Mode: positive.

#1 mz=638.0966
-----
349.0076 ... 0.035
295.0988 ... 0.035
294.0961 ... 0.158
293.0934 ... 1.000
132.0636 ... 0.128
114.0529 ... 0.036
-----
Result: By mass alone: 132.0636 C5H10NO3+. Tentative formulas, best first: C26H24NO18+ (92% of fragment height); C30H24NO13S+ (96% of fragment height). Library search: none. tR 107 s.

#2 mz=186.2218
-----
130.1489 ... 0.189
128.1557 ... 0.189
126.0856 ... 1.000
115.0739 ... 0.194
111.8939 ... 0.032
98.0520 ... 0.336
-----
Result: Tentative composition C12H28N+. Much of the strong signal is not assigned to this ion. tR 116 s.

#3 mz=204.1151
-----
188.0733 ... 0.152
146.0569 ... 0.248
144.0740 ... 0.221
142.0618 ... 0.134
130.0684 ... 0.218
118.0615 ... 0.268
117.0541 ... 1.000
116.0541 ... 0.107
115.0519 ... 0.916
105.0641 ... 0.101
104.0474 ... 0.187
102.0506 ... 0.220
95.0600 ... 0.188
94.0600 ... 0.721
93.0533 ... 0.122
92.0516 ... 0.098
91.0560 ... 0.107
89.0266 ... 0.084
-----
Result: No confident formula. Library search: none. tR 129 s.

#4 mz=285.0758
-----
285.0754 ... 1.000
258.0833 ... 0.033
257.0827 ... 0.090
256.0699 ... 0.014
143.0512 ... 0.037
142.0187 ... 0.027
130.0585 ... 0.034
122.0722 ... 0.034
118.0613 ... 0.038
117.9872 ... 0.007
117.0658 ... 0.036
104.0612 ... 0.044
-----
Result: Tentative composition C16H13O5+. tR 137 s.

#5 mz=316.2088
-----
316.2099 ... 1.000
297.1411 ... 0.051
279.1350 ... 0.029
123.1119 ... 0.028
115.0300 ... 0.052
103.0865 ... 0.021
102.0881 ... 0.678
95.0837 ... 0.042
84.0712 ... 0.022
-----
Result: Tentative composition C16H30NO5+. A better scan would help confirm this. tR 195 s.

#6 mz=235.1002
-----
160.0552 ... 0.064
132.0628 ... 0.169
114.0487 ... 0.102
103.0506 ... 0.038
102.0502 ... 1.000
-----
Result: Tentative formulas, best first: C11H15N4S+ (50% of fragment height). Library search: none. tR 206 s.

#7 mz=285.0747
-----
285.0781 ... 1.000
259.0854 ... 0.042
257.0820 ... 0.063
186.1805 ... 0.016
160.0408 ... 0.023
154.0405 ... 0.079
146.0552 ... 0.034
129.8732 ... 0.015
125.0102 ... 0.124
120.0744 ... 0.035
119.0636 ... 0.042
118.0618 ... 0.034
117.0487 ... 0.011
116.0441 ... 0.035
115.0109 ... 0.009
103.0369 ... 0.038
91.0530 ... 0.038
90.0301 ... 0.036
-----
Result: Neutral losses: CO to 257.0820. No confident formula. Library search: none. tR 206 s.

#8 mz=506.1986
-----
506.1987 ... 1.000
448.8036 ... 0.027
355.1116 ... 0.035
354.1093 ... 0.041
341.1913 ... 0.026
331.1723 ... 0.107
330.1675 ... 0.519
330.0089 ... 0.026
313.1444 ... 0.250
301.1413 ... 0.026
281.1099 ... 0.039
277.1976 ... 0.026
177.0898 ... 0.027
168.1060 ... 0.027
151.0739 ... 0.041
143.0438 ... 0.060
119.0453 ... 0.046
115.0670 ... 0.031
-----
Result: Ion C25H32NO10+, likely [M+H]+ of C25H31NO10; structure open. A better scan would help confirm this. tR 226 s.
Fragment ions: 506.1987: C25H32NO10+ precursor | 330.1675: C19H24NO4+ (C6H8O6 lost) | 313.1444: C19H21O4+ (C6H11NO6 lost) | 301.1413: C18H21O4+ | 177.0898: C11H13O2+ | 151.0739: C9H11O2+

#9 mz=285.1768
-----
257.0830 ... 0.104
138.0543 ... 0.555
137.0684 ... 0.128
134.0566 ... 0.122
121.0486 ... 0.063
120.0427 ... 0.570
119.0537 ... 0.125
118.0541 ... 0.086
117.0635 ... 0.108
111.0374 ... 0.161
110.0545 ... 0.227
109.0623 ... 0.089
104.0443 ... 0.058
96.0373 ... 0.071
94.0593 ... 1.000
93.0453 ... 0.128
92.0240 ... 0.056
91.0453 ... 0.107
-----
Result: Ion formula C14H25N2O4+; adduct and structure open. tR 231 s.

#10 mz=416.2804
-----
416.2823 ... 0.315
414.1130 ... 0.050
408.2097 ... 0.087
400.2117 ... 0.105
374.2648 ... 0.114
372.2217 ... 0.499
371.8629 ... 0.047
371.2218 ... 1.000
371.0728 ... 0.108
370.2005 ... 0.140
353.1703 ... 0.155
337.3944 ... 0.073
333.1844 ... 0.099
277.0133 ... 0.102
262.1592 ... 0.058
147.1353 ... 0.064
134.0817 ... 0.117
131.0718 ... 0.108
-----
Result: Neutral losses: C2H7N to 371.2218. Tentative formulas, best first: C22H42NO4S+ (44% of fragment height). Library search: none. tR 241 s.

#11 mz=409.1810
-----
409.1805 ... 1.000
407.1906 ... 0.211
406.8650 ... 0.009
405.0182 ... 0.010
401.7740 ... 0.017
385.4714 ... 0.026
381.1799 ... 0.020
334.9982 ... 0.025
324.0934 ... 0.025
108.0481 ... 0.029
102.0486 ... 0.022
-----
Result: Ion formula C16H34KO9+; adduct and structure open. Another ion of the same compound would help confirm this. tR 242 s.

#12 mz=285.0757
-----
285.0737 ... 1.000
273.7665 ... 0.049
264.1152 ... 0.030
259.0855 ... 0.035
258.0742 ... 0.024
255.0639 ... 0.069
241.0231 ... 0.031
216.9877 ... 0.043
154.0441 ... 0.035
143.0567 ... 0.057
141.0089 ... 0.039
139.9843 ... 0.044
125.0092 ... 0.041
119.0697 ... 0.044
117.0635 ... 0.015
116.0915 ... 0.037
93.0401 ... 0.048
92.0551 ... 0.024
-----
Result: Neutral losses: CH2O to 255.0639. By mass alone: 119.0697 C5H11O3+. No confident formula. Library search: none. tR 256 s.

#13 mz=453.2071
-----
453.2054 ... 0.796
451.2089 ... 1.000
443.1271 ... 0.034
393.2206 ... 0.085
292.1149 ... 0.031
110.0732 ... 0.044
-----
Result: Ion formula C18H38KO10+; adduct and structure open. Another ion of the same compound would help confirm this. tR 269 s.

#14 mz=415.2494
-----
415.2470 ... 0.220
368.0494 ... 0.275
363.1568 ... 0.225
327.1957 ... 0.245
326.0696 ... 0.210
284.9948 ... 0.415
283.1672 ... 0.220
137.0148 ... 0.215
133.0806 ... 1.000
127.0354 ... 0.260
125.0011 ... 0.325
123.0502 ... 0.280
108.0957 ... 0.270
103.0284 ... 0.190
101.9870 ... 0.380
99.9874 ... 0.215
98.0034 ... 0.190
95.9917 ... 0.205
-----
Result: Tentative composition C18H39O10+. A better scan would help confirm this. Much of the strong signal is not assigned to this ion. tR 274 s.

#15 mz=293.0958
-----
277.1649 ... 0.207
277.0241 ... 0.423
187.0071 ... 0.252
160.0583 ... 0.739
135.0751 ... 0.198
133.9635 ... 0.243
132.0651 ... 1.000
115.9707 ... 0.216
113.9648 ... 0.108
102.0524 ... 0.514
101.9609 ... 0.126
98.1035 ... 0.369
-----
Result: [M+H]+ of C10H16N2O8, probably EDTA, O=C(O)CN(CCN(CC(=O)O)CC(=O)O)CC(=O)O. tR 290 s.

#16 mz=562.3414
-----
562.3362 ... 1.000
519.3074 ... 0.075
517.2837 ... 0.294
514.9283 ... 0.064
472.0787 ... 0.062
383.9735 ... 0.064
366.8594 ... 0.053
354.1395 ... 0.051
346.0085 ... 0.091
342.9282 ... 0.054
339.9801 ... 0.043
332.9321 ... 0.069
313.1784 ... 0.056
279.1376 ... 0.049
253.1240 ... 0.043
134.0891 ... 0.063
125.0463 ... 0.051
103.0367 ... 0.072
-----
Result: Neutral losses: C2H7N to 517.2837. No confident formula. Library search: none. tR 313 s.

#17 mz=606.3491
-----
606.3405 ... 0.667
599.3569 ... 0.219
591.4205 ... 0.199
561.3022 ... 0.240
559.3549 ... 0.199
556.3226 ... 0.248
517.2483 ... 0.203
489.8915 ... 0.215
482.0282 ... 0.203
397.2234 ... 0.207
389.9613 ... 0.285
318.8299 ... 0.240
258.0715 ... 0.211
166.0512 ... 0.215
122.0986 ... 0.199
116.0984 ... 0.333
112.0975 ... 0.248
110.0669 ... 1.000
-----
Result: No confident formula. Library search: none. tR 337 s.

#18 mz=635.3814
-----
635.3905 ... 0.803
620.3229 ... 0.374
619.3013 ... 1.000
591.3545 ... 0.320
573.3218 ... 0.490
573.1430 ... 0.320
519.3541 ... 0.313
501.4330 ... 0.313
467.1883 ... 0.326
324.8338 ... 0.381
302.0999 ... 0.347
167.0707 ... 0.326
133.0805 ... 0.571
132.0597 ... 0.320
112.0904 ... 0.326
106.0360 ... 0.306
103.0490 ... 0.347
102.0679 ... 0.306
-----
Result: By mass alone: 103.0490 C3H7N2O2+. No confident formula. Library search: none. tR 361 s.

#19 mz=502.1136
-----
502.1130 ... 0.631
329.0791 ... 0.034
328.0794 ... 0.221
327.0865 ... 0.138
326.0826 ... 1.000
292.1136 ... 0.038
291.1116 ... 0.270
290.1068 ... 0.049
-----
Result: Tentatively Cc1n2c(c[n+]1C1OC(C(=O)[O-])C(O)C(O)C1O)CN=C(c1ccccc1F)c1cc(Cl)ccc1-2 (C24H21ClFN3O6, [M+H]+). Class: Benzodiazepines. tR 393 s.
Fragment ions: 502.1130: C24H22ClFN3O6+ precursor | 328.0794: C17H14NO6+ (C7H8ClFN2 lost)
Ranked candidates for C24H21ClFN3O6 [M+H]+: Cc1n2c(c[n+]1C1OC(C(=O)[O-])C(O)C(O)C1O)CN=C(c1ccccc1F)c1cc(Cl)ccc1-2 (68%) | none of these (32%)

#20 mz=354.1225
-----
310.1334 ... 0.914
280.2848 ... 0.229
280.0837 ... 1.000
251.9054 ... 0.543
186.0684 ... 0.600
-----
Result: Neutral losses: CO2 to 310.1334. Tentative formulas, best first: C22H16N3O2+ (69% of fragment height). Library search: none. tR 406 s.

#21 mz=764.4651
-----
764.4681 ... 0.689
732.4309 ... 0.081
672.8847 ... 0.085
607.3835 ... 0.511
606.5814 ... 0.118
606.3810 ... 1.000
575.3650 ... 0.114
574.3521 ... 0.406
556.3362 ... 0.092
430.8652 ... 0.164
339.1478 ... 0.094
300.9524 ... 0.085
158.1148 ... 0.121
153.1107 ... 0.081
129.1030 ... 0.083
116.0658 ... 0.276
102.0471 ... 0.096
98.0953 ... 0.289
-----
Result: By mass alone: 129.1030 C6H13N2O+, 98.0953 C6H12N+. No confident formula. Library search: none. tR 423 s.

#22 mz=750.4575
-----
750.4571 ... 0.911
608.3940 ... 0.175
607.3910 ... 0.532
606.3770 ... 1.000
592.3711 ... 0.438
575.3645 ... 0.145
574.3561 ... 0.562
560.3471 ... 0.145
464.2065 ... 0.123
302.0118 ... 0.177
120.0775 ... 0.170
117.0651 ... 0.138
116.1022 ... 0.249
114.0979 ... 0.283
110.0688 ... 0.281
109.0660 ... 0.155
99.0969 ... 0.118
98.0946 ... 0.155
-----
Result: By mass alone: 109.0660 C7H9O+, 98.0946 C6H12N+. No confident formula. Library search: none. tR 446 s.

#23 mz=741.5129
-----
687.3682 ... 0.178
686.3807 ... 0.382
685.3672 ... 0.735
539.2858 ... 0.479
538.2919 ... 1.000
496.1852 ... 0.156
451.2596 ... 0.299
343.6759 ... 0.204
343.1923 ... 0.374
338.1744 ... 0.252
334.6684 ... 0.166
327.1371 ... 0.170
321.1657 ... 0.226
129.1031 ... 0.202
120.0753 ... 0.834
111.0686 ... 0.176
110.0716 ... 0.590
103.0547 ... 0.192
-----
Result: By mass alone: 129.1031 C6H13N2O+, 103.0547 C8H7+. No confident formula. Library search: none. tR 463 s.

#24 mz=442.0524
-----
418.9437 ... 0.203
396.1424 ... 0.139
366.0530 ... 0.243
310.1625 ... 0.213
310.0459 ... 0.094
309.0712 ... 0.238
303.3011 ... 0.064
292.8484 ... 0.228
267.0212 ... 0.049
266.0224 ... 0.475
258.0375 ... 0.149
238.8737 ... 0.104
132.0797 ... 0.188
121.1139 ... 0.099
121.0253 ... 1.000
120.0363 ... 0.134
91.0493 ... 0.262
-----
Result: Likely Tizoxanide glucuronide, O=C(Nc1ncc([N+](=O)[O-])s1)c1ccccc1OC1OC(C(=O)O)C(O)C(O)C1O or a close isomer (C16H15N3O10S, [M+H]+). tR 473 s.
Fragment ions: 366.0530: C14H12N3O9+ (C2H4OS lost) | 309.0712: C13H13N2O7+ (C3H3NO3S lost) | 266.0224: C10H8N3O4S+ (C6H8O6 lost) | 132.0797: C9H10N+ | 121.0253: C2H5N2O4+ | 91.0493: C2H7N2O2+
Ranked candidates for C16H15N3O10S [M+H]+: Tizoxanide glucuronide, O=C(Nc1ncc([N+](=O)[O-])s1)c1ccccc1OC1OC(C(=O)O)C(O)C(O)C1O (72%) | none of these (28%)

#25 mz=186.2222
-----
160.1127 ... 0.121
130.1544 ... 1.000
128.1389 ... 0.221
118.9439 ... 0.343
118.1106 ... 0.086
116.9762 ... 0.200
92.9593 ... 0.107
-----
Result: Tentative composition C12H28N+. Much of the strong signal is not assigned to this ion. tR 504 s.

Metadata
Source: Homo sapiens
Mass spectrometer: micrOTOF-Q II
Extract: acetonitrile-methanol (1:1)
Clinical group: COVID-19 (SARS-CoV-2), hospitalized
Material: blood
Method: reverse phase C18, ESI positive, micrOTOF-Q II
Study: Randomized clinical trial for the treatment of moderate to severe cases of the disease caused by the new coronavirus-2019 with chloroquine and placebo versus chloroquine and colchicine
Keywords: SARS-CoV-2, Covid-19, chloroquine, colchicine, CoronaMassKB
